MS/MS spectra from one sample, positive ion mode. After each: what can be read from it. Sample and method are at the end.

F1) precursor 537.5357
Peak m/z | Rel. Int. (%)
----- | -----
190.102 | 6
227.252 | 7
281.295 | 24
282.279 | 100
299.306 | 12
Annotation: Tentatively N-[2-(hexadecanoylamino)ethyl]hexadecanamide, CCCCCCCCCCCCCCCC(=O)NCCNC(=O)CCCCCCCCCCCCCCC or a related isomer (C34H68N2O2, [M+H]+). Retention time: 11.2 min.
Annotated peaks: m/z 281.295 C18H37N2+; m/z 282.279 C18H36NO+; m/z 299.306 C18H39N2O+
Candidates for C34H68N2O2 [M+H]+, with the chance of each: N-[2-(hexadecanoylamino)ethyl]hexadecanamide, CCCCCCCCCCCCCCCC(=O)NCCNC(=O)CCCCCCCCCCCCCCC: 0.52; other: 0.48

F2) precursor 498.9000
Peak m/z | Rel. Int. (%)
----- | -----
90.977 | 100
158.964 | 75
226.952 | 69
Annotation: Likely salt cluster ion: C7H3O10F6Na6+. Retention time: 11.8 min.

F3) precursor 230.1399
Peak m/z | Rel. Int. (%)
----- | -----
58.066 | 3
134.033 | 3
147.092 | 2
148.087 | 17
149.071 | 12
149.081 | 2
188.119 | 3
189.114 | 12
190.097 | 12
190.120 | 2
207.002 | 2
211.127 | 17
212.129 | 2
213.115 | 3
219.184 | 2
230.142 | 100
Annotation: Small ions: 149.081 C6H13O4+, 148.087 C8H10N3+, 147.092 C9H11N2+, 58.066 C3H8N+. Retention time: 11.8 min.

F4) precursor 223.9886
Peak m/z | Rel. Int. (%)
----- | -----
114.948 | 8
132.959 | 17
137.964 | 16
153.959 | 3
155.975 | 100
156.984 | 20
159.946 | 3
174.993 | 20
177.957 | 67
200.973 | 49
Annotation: Likely inorganic or metal-containing ion. Retention time: 11.7 min.

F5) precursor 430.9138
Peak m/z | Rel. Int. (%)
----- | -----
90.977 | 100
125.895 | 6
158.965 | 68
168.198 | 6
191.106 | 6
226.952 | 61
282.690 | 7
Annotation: Likely salt cluster ion: C6H6O12Na7+. Retention time: 11.7 min.

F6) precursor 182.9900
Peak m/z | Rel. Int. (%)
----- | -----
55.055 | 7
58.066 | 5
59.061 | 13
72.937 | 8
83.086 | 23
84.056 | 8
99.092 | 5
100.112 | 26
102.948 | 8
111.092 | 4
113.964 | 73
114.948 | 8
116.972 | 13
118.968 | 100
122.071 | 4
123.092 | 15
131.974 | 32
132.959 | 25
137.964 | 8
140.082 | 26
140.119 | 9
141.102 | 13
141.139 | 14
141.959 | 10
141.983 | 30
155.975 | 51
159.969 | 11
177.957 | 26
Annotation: Likely inorganic or metal-containing ion. A better scan would help confirm this. Retention time: 11.8 min.

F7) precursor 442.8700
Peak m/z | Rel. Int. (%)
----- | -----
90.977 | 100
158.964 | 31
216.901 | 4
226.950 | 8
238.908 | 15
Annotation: Likely inorganic or metal-containing ion. Retention time: 11.8 min.

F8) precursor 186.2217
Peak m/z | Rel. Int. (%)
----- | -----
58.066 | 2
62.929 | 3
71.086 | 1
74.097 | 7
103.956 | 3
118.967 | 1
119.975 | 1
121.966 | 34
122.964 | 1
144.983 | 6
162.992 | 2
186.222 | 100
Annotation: Ion formula probably C12H28N+. Retention time: 11.8 min.

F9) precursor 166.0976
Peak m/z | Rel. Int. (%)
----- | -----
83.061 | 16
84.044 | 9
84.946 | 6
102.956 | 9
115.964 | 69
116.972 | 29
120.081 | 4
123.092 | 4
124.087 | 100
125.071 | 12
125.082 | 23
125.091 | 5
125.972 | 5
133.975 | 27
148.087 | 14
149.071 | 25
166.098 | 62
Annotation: C8H12N3O+; most likely C8H11N3O as [M+H]+. No structure assigned. A better scan would help confirm this. Retention time: 11.7 min.
Annotated peaks: m/z 83.061 C4H7N2+ (loss of C4H5NO); m/z 84.044 C4H6NO+ (loss of C4H6N2); m/z 123.092 C7H11N2+ (loss of HNCO); m/z 124.087 C6H10N3+ (loss of C2H2O); m/z 125.071 C6H9N2O+ (loss of C2H3N); m/z 148.087 C8H10N3+ (loss of H2O); m/z 149.071 C8H9N2O+ (loss of NH3); m/z 166.098 precursor

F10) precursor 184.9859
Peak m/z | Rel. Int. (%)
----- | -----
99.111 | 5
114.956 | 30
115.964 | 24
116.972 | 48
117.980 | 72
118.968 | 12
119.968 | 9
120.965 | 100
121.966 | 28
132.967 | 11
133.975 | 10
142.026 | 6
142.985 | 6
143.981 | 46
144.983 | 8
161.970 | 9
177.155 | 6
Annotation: Likely inorganic or metal-containing ion. A better scan would help confirm this. Retention time: 11.7 min.

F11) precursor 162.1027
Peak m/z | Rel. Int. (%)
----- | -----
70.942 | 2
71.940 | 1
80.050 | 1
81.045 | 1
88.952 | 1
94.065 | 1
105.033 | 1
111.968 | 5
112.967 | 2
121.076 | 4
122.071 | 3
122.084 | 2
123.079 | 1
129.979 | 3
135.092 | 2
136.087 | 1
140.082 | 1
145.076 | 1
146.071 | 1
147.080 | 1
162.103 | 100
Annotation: Ion formula C9H12N3+; adduct and structure open. A better scan would help confirm this. Retention time: 11.8 min.

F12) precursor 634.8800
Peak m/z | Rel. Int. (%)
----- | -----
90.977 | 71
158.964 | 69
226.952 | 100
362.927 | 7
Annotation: Likely inorganic or metal-containing ion. Retention time: 11.8 min.

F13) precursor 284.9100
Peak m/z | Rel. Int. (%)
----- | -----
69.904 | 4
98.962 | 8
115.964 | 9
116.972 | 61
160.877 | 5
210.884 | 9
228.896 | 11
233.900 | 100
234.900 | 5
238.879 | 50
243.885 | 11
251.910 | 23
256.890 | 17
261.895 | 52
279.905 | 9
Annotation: Likely inorganic or metal-containing ion. Retention time: 11.3 min.

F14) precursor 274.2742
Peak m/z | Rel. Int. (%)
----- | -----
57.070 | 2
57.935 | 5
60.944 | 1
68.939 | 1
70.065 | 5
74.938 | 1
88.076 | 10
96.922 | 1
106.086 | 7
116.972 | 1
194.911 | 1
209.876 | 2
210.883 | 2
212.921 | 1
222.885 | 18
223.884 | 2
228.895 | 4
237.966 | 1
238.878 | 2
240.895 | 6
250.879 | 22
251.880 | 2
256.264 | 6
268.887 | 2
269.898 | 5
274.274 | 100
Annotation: Ion formula C16H36NO2+; adduct and structure open. Retention time: 11.8 min.

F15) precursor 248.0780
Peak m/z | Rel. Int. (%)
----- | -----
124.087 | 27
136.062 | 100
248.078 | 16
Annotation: C10H10N5O3+; most likely C10H9N5O3 as [M+H]+. No structure assigned. A better scan would help confirm this. Retention time: 11.7 min.
Annotated peaks: m/z 136.062 C5H6N5+ (loss of C5H4O3); m/z 248.078 precursor

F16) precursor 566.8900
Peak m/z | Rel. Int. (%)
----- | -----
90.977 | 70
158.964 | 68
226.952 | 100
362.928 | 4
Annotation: Likely inorganic or metal-containing ion. Retention time: 11.8 min.

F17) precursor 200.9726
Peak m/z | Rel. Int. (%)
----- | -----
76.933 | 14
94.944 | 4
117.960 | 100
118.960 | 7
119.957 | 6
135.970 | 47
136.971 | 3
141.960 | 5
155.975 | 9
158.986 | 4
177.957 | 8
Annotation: Likely inorganic or metal-containing ion. Retention time: 11.8 min.

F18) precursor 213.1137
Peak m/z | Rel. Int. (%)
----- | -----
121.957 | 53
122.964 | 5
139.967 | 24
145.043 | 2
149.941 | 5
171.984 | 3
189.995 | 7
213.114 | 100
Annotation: Likely inorganic or metal-containing ion. Retention time: 11.8 min.

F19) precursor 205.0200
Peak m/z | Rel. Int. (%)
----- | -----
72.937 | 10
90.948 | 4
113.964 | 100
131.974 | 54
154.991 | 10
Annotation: Likely inorganic or metal-containing ion. Retention time: 11.7 min.

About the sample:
Species: Mus musculus
Acquired on: Q Exactive
Sample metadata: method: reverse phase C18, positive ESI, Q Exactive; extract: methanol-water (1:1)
Data set: ABX 3D Mouse Plates 1-16
